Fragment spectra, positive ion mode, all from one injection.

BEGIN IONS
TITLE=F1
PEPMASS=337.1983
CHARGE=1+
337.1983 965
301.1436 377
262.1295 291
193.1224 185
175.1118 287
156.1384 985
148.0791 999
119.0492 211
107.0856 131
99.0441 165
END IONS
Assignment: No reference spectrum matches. Formula: undetermined. Low-mass fragments fit 156.1384 C9H18NO+, 107.0856 C8H11+, 99.0441 C5H7O2+. tR 7.9 min.

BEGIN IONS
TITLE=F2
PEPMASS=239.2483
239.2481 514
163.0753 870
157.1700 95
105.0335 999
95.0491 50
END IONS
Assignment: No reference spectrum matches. Formula: undetermined. Low-mass fragments fit 157.1700 C9H21N2+. tR 7.6 min.

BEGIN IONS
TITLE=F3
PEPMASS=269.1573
233.1540 103 C15H21O2+ (H4S lost)
219.1745 96 C15H23O+ (H2OS lost)
201.1638 91 C15H21+ (H4O2S lost)
173.1326 104 C13H17+ (C2H8O2S lost)
159.1169 104 C12H15+
147.1169 125 C11H15+
145.1012 88 C11H13+
125.0961 999 C8H13O+
121.1012 134
107.0855 188 C8H11+
END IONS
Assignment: Ion C15H25O2S+, likely [M+H]+ of C15H24O2S; structure open. tR 7.8 min.

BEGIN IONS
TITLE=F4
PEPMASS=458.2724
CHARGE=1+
267.1413 155 C15H23O2S+
249.1308 999 C15H21OS+
219.1202 66 C14H19S+
205.1047 72 C13H17S+
200.1559 582 C15H20+•
193.0682 155 C11H13OS+
192.1383 255 C12H18NO+
185.1324 59 C14H17+
177.0733 116 C11H13S+
119.0492 65 C8H7O+
END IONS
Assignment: Tentative composition C27H40NO3S+. tR 7.9 min.

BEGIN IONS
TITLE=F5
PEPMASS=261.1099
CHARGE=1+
261.1100 999 precursor
243.1385 43
243.1017 33
201.0910 70 C13H13O2+ (H5NaO2 lost)
163.1330 22
145.1014 21 C11H13+
143.0703 336 C7H11O3+
119.0856 29 C9H11+
99.0441 434 C5H7O2+
89.0598 59 C4H9O2+
END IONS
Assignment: Ion C13H18NaO4+, likely [M+Na]+ of C13H18O4; structure open. tR 7.7 min.

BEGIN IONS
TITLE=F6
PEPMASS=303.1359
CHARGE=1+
249.1486 999 C15H21O3+ (CH3K lost)
231.1381 501 C15H19O2+ (CH5KO lost)
191.1066 569 C12H15O2+
189.1275 407 C13H17O+
183.1018 292 C10H15O3+
171.1169 326 C13H15+
121.1012 773
101.0598 695 C5H9O2+
99.0441 331 C5H7O2+
93.0699 305 C7H9+
END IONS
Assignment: Tentative composition C16H24KO3+. Another ion of the same compound would help confirm this. tR 7.8 min.

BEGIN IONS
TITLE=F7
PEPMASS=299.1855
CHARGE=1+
267.1592 360 C15H23O4+ (CH4O lost)
249.1486 999 C15H21O3+ (CH6O2 lost)
231.1381 406 C15H19O2+ (CH8O3 lost)
191.1066 499
189.1274 192 C13H17O+
171.1168 231 C13H15+
121.1012 147
107.0855 302 C8H11+
99.0441 385 C5H7O2+
95.0855 150 C7H11+
END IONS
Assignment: Ion C16H27O5+, likely [M+H]+ of C16H26O5; structure open. tR 7.9 min.

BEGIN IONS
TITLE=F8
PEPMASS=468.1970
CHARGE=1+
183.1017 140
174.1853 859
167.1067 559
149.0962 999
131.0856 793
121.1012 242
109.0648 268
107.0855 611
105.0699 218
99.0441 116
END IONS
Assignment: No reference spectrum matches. Formula: undetermined. Low-mass fragments fit 174.1853 C10H24NO+, 167.1067 C10H15O2+, 131.0856 C10H11+, 109.0648 C7H9O+, 107.0855 C8H11+, 105.0699 C8H9+, 99.0441 C5H7O2+. tR 8.0 min.

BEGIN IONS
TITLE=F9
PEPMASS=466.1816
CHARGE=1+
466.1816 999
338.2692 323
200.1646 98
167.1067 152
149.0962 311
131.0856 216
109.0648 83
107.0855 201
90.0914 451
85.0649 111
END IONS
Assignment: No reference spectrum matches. Formula: undetermined. Low-mass fragments fit 167.1067 C10H15O2+, 131.0856 C10H11+, 109.0648 C7H9O+, 107.0855 C8H11+, 90.0914 C4H12NO+, 85.0649 C5H9O+. tR 7.7 min.

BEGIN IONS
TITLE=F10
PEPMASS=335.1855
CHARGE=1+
335.1846 687 precursor
317.1749 999 C19H25O4+ (H2O lost)
135.0804 458
133.1012 506
123.0804 488
109.0648 516 C7H9O+
107.0855 512 C8H11+
99.0441 882 C5H7O2+
95.0855 459 C7H11+
93.0699 631 C7H9+
END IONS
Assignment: The ion is C19H27O5+. This scan alone may not settle the call. tR 7.6 min.

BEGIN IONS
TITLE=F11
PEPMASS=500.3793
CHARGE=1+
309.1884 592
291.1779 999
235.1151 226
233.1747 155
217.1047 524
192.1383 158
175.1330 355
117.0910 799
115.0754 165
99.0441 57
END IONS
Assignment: The ion is C24H54NO9+. Much of the strong signal is not assigned to this ion. tR 8.0 min.

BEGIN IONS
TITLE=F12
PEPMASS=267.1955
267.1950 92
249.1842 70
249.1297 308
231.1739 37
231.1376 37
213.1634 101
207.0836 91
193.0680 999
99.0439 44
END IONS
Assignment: The ion is C16H27O3+. This scan alone may not settle the call. Much of the strong signal is not assigned to this ion. tR 7.5 min.

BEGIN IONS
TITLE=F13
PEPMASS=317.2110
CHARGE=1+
317.2112 351 precursor
281.1900 437 C20H25O+ (2 H2O lost)
268.1626 801
257.1902 273 C18H25O+ (C2H4O2 lost)
250.1520 999
239.1795 319 C18H23+ (C2H6O3 lost)
232.1415 380
107.0855 273 C8H11+
99.0441 405 C5H7O2+
95.0491 269 C6H7O+
END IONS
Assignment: The ion is C20H29O3+. tR 7.8 min.

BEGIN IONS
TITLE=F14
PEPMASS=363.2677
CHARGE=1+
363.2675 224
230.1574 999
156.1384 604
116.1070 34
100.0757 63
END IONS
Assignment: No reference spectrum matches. Ranked ion formulas (unconfirmed): C18H39N2O3S+ 0.11. Low-mass fragments fit 156.1384 C9H18NO+, 100.0757 C5H10NO+. tR 7.5 min.

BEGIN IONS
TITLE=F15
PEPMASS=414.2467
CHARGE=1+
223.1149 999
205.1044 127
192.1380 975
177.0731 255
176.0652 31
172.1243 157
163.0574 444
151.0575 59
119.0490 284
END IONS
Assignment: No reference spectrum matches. Ranked ion formulas (unconfirmed): C25H36NO2S+ 0.73. Top candidate: [M+H]+ of C25H35NO2S. If C25H36NO2S+: peaks explained: 223.1149 C13H19OS+, 205.1044 C13H17S+, 192.1380 C12H18NO+, 177.0731 C11H13S+, 163.0574 C10H11S+, 151.0575 C9H11S+, 119.0490 C8H7O+. tR 8.0 min.

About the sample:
Source given for the study: environmental samples
Mass spectrometer: Q Exactive
Study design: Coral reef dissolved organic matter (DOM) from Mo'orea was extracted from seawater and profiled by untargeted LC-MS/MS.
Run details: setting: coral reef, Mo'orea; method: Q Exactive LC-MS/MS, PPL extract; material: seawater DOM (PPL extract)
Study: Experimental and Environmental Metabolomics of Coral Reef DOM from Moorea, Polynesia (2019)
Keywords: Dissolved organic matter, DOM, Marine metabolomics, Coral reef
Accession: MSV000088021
